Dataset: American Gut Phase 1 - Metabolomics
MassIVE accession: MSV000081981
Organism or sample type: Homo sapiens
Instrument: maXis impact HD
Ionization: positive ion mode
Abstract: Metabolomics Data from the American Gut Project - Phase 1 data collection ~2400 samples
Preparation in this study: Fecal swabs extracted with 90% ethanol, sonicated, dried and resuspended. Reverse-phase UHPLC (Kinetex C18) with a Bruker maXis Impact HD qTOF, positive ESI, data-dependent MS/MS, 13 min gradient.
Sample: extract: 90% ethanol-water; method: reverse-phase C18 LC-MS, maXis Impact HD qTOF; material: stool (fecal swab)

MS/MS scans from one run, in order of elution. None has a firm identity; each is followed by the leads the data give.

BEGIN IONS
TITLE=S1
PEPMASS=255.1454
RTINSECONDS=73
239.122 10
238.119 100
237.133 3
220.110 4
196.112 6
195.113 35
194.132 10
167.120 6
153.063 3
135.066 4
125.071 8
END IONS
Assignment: Tentative composition C11H19N4O3+. A better scan would help confirm this.

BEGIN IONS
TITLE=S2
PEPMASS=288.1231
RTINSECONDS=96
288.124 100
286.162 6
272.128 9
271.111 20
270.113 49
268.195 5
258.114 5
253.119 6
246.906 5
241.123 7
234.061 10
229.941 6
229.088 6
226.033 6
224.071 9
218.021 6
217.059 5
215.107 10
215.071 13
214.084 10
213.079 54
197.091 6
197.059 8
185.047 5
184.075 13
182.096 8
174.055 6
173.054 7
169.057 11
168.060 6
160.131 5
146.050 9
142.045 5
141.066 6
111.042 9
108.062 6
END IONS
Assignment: Peaks explained: 224.071 C14H10NO2+, 215.107 C14H15O2+, 215.071 C13H11O3+, 197.059 C13H9O2+, 184.075 C12H10NO+, 182.096 C13H12N+. C16H18NO4+; most likely C16H17NO4 as [M+H]+. No structure assigned.

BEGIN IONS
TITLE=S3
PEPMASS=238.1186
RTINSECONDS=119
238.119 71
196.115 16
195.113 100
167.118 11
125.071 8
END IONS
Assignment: Tentative composition C11H16N3O3+.
Structure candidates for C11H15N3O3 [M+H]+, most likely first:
O=C=NCCCCN1C(=O)C2CCCN2C1=O (in silico), p=10%
other, p=90%

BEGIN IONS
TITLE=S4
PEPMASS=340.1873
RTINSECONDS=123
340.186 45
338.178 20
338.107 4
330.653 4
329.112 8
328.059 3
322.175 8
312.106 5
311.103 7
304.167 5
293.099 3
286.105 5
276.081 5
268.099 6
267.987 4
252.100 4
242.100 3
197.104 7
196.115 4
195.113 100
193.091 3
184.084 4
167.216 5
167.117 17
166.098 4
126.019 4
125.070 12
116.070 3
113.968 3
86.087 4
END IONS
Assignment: Fragments: 322.175 C16H24N3O4+, 195.113 C10H15N2O2+, 167.117 C9H15N2O+, 125.070 C6H9N2O+. Tentative composition C16H26N3O5+. Likely class: Carboxylic acids and derivatives.

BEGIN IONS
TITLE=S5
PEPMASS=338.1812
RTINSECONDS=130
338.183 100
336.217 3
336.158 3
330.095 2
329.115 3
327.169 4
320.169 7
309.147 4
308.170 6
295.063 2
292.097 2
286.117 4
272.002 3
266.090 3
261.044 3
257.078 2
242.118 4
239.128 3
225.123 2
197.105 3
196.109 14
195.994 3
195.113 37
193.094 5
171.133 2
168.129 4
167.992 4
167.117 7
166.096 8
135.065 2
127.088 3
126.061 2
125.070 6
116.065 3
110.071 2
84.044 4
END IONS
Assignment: Losses from the precursor: H2O to 320.169, CH2O to 308.170. By mass alone: 110.071 C5H8N3+.

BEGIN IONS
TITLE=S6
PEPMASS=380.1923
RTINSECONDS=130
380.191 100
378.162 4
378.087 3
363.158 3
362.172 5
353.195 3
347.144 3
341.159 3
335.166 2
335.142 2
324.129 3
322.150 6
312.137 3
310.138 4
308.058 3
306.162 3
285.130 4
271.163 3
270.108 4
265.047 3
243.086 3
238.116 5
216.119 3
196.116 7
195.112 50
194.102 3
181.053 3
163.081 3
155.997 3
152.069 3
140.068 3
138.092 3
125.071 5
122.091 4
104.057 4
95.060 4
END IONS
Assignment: By mass alone: 125.071 C6H9N2O+, 95.060 C5H7N2+.

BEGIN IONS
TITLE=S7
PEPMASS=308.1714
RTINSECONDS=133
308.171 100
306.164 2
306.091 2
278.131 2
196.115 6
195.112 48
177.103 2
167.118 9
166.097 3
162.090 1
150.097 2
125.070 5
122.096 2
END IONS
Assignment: Assigned ions: 195.112 C10H15N2O2+, 167.118 C9H15N2O+. C14H22N5O3+; most likely C14H21N5O3 as [M+H]+. No structure assigned.

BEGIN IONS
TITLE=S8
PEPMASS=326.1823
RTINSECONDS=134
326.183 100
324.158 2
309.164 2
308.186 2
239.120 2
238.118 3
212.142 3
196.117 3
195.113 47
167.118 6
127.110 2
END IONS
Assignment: C14H24N5O4+; most likely C14H23N5O4 as [M+H]+. No structure assigned. A better scan would help confirm this.
Structure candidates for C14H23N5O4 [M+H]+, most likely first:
NC(=O)CC(NC(=O)C1CCCN1C(=O)C1CCCN1)C(N)=O, p=9%
NCCCC1NC(=O)C2CCCN2C(=O)CNC(=O)CNC1=O (in silico), p=3%
other, p=88%

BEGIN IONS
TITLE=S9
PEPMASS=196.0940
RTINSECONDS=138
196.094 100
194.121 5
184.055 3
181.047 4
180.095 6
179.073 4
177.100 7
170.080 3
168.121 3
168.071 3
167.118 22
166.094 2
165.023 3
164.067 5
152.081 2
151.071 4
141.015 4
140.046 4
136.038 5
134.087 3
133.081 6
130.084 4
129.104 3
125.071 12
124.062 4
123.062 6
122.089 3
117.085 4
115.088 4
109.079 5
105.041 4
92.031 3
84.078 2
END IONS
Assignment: Tentative composition C8H15NNaO3+. Another ion of the same compound would help confirm this.

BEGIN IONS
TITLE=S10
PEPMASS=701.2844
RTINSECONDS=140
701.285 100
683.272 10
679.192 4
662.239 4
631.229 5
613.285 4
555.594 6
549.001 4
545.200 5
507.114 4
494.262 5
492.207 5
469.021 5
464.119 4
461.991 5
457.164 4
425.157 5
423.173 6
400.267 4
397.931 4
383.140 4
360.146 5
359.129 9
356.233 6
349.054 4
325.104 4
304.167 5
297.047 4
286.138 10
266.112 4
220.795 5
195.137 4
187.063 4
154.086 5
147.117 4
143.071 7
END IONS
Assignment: Tentative composition C27H50NaO19+. Another ion of the same compound would help confirm this.

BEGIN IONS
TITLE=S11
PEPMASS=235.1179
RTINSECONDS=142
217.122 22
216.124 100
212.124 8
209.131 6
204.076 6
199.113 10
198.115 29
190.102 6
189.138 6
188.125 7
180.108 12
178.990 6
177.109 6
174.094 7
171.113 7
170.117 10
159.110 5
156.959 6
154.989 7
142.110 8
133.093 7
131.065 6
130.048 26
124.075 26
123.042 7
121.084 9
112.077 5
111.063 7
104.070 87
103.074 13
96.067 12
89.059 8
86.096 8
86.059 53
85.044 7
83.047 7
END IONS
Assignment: By mass alone: 171.113 C8H15N2O2+, 104.070 C4H10NO2+, 86.096 C5H12N+.

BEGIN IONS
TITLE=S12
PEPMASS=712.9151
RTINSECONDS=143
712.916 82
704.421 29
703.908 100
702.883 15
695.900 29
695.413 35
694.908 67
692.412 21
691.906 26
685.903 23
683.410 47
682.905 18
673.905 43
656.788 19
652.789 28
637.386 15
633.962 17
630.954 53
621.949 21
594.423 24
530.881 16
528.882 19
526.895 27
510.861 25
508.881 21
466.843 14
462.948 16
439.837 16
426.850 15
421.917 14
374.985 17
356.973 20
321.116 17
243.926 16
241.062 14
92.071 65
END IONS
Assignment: Losses from the precursor: HCN to 685.903, CH2O to 682.905. By mass alone: 92.071 C3H10NO2+.

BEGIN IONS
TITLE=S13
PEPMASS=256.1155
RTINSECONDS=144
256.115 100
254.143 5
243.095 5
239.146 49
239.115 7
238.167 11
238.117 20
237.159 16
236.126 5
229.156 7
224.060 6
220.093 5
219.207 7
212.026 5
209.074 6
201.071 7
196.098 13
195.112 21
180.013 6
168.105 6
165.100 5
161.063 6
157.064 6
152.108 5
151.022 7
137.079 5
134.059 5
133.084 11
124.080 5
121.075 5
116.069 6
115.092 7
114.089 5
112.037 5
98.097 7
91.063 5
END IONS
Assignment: Ion formula C10H19NNaO5+; adduct and structure open. Another ion of the same compound would help confirm this.

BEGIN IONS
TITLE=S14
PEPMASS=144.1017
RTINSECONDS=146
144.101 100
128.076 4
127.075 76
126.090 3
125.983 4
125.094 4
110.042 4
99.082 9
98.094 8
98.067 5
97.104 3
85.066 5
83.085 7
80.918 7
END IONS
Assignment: Ion formula C7H14NO2+; adduct and structure open. A better scan would help confirm this.

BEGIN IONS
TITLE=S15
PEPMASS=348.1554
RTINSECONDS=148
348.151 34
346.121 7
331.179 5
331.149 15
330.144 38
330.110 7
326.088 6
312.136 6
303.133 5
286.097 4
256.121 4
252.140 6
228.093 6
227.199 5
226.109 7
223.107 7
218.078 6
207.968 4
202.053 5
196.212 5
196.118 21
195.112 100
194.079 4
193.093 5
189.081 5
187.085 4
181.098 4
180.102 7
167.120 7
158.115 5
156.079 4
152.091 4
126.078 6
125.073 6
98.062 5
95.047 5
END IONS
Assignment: Fragment formulas: 330.144 C17H20N3O4+, 303.133 C16H19N2O4+, 223.107 C11H15N2O3+, 218.078 C7H12N3O5+, 195.112 C10H15N2O2+, 180.102 C10H14NO2+. Tentative composition C17H22N3O5+.

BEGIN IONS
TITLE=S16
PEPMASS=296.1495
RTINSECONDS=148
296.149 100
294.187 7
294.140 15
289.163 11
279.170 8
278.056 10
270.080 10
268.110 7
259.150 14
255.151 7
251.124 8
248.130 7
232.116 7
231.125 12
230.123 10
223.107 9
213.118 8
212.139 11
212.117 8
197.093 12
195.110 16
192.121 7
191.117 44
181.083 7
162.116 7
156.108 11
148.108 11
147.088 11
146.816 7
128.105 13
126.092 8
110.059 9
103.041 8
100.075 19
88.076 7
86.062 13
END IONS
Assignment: By mass alone: 148.108 C5H14N3O2+, 88.076 C4H10NO+.
